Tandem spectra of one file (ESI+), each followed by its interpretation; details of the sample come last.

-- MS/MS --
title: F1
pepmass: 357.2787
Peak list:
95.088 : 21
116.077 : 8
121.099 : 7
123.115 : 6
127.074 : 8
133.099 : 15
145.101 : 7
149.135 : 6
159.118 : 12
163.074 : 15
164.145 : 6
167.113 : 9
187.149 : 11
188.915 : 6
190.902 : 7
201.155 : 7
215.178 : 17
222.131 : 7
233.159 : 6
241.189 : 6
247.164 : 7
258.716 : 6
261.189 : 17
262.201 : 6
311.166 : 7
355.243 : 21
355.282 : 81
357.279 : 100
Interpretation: Best ion formula, uncertain: C24H37O2+. RT = 9.8 min

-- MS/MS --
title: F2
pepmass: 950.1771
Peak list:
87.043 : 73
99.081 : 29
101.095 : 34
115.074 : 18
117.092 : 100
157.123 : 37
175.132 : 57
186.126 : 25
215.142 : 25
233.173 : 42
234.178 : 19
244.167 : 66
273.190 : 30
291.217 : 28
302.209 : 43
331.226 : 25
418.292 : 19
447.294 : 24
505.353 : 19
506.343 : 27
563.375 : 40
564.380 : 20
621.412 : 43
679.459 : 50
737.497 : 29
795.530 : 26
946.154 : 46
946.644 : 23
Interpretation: Fragments with one fitting formula: 117.092 C6H13O2+, 99.081 C6H11O+, 87.043 C4H7O2+. RT = 9.8 min

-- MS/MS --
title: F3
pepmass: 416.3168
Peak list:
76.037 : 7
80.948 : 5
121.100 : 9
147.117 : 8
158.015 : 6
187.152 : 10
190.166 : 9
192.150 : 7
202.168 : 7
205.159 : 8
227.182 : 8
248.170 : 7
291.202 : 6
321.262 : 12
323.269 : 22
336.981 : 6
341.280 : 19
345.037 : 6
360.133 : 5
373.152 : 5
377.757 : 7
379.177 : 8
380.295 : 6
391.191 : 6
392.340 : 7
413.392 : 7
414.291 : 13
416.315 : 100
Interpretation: Best ion formula, uncertain: C26H42NO3+. RT = 9.8 min

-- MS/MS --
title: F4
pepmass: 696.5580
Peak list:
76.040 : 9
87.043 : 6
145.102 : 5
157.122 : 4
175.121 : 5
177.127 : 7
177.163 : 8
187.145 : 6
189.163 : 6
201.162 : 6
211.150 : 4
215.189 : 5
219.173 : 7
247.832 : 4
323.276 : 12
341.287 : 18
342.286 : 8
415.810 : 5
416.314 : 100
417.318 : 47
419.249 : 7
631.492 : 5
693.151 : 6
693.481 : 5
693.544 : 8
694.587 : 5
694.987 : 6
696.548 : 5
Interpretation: Best ion formula, uncertain: C44H74NO5+. (p = 0.60). RT = 9.8 min.
Assigned peaks: 696.548 precursor; 416.314 C26H42NO3+; 219.173 C15H23O+; 201.162 C15H21+; 189.163 C14H21+; 177.163 C13H21+; 177.127 C12H17O+; 157.122 C9H17O2+; 145.102 C11H13+; 87.043 C4H7O2+
Ranked candidates for C44H73NO5 [M+H]+: CCCCCC=CCC=CCCCCCCCC(=O)OC1CCC2(C)C(CCC3C2CCC2(C)C(C(C)CCC(=O)NCC(=O)O)CCC32)C1 0.20; none of these 0.80

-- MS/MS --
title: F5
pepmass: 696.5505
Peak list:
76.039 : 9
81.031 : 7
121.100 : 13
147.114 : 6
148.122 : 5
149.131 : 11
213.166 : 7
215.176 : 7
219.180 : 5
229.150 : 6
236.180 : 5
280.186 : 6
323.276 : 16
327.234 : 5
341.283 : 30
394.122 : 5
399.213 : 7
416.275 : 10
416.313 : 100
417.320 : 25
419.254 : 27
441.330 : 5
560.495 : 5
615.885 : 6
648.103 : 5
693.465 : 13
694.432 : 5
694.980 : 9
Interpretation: Best ion formula, uncertain: C44H74NO5+. A better scan would help confirm this. (p = 0.85). RT = 9.8 min.
Assigned peaks: 417.320 C26H43NO3+•; 416.313 C26H42NO3+; 416.275 C25H38NO4+; 399.213 C24H31O5+; 341.283 C24H37O+; 149.131 C11H17+; 121.100 C9H13+; 76.039 C2H6NO2+
Ranked candidates for C44H73NO5 [M+H]+: CCCCCC=CCC=CCCCCCCCC(=O)OC1CCC2(C)C(CCC3C2CCC2(C)C(C(C)CCC(=O)NCC(=O)O)CCC32)C1 0.17; none of these 0.83

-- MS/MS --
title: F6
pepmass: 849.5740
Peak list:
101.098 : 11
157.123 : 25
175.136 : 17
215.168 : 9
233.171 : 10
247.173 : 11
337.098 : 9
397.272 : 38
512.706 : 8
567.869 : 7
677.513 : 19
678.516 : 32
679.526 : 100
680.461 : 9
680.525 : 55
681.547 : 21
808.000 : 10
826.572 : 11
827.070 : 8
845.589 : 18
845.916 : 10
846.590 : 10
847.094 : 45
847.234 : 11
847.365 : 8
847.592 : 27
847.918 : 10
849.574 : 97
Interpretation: Fragments with one fitting formula: 157.123 C9H17O2+. RT = 9.8 min

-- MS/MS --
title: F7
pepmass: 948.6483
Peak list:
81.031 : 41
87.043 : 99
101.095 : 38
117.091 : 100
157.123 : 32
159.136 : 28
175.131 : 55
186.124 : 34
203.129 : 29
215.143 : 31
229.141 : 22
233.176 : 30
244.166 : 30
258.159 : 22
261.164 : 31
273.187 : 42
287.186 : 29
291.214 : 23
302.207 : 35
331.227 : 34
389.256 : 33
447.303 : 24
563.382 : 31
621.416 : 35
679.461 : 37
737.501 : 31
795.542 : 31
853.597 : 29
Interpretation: Fragments with one fitting formula: 157.123 C9H17O2+, 87.043 C4H7O2+. RT = 9.8 min

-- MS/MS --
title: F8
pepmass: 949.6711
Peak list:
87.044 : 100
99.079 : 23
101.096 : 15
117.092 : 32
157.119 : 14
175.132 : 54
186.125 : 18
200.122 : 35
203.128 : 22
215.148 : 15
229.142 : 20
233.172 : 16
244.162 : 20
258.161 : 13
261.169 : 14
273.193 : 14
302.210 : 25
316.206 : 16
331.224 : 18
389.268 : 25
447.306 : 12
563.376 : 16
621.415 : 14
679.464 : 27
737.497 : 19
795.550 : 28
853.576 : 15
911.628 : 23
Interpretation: Fragments with one fitting formula: 117.092 C6H13O2+, 101.096 C6H13O+, 87.044 C4H7O2+. RT = 9.9 min

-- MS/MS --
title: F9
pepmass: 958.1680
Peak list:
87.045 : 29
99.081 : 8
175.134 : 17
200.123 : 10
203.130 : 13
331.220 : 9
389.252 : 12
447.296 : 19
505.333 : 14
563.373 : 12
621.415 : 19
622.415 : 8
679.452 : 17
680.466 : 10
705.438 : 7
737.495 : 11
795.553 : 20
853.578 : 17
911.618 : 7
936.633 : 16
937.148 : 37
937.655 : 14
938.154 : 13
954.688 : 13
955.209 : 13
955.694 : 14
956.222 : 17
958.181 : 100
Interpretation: Fragments with one fitting formula: 99.081 C6H11O+, 87.045 C4H7O2+. RT = 9.9 min

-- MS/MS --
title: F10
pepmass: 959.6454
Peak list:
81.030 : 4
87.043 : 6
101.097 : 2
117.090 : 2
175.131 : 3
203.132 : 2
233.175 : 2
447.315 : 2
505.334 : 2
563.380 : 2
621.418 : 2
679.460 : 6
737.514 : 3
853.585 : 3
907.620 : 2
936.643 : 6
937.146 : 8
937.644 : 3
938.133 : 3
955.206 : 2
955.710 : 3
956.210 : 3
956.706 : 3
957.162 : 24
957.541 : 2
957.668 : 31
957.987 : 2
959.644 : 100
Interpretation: Fragments with one fitting formula: 101.097 C6H13O+, 87.043 C4H7O2+. RT = 9.9 min

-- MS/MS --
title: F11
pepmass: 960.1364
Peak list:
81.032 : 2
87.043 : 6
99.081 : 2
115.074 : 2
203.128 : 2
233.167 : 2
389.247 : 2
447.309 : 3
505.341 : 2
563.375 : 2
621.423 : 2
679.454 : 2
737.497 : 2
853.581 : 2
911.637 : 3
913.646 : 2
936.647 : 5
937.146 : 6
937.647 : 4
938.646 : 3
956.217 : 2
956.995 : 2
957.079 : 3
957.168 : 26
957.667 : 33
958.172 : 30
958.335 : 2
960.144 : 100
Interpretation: Fragments with one fitting formula: 99.081 C6H11O+, 87.043 C4H7O2+. RT = 9.9 min

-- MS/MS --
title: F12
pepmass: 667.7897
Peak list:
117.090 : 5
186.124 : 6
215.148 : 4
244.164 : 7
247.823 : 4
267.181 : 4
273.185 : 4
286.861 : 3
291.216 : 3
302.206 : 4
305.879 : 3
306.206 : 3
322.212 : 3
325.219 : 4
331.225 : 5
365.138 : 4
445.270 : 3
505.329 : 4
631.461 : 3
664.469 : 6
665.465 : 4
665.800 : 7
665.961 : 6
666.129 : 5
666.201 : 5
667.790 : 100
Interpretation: Likely inorganic or metal-containing ion. A better scan would help confirm this. (p = 0.78). RT = 9.9 min

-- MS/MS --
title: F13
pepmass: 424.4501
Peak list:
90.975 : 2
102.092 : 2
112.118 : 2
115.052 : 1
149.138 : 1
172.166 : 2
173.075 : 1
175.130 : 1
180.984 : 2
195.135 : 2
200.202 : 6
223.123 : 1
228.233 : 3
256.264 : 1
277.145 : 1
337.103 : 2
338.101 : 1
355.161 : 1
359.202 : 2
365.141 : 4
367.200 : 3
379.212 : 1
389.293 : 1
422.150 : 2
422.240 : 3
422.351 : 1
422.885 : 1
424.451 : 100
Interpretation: Best ion formula, uncertain: C28H58NO+. A better scan would help confirm this. RT = 9.9 min

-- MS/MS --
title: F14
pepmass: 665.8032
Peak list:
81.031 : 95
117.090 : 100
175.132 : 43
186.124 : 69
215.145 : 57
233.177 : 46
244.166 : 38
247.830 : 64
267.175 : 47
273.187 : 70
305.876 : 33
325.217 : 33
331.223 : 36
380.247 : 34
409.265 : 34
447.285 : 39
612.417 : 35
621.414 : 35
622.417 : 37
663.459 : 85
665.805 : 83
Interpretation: Likely inorganic or metal-containing ion. A better scan would help confirm this. (p = 0.77). RT = 9.9 min

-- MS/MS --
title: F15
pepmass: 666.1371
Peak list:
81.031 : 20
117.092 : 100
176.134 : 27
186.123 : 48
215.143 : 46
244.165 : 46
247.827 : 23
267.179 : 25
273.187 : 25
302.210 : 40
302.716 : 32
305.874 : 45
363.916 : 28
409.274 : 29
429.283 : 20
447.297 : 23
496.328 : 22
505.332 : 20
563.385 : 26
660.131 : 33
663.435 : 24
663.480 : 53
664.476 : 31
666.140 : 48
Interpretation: Likely inorganic or metal-containing ion. A better scan would help confirm this. (p = 0.76). RT = 10.0 min

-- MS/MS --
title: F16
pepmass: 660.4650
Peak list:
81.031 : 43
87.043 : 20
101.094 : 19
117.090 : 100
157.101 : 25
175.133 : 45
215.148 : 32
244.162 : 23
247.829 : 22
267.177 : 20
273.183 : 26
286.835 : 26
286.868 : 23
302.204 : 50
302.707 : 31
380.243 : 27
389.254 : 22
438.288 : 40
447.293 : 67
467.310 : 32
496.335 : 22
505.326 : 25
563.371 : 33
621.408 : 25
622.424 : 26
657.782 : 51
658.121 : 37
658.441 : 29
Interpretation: Fragments with one fitting formula: 157.101 C12H13+, 87.043 C4H7O2+. RT = 10.0 min

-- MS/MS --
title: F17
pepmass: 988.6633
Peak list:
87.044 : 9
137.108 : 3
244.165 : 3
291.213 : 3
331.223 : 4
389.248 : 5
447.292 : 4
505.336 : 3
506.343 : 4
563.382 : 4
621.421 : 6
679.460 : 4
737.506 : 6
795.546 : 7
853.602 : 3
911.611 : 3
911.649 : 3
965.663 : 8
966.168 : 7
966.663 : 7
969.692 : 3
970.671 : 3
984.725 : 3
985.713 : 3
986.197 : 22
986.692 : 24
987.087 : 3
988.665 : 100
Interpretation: Fragments with one fitting formula: 137.108 C8H13N2+, 87.044 C4H7O2+. RT = 10.0 min

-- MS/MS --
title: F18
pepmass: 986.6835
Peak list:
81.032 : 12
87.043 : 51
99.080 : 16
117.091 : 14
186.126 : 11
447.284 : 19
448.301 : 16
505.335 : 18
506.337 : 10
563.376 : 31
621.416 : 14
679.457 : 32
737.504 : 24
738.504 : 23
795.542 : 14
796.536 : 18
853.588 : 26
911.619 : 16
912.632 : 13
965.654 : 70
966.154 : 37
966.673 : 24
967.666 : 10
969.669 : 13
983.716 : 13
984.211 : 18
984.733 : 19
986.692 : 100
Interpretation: Losses from the precursor: HF to 966.673. Fragments with one fitting formula: 117.091 C6H13O2+, 87.043 C4H7O2+. RT = 10.1 min

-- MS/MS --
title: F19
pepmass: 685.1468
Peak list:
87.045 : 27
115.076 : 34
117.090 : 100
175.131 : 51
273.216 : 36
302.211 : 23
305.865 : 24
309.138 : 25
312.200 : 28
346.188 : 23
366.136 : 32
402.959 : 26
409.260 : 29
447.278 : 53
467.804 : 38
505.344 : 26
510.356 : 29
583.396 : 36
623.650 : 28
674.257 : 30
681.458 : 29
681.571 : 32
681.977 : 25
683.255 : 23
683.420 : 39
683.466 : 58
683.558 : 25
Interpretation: Fragments with one fitting formula: 115.076 C6H11O2+, 87.045 C4H7O2+. RT = 10.1 min

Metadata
Organism or sample type: Homo sapiens
Mass spectrometer: maXis
Sample: material: feces
Study: Danone fermentation study
MassIVE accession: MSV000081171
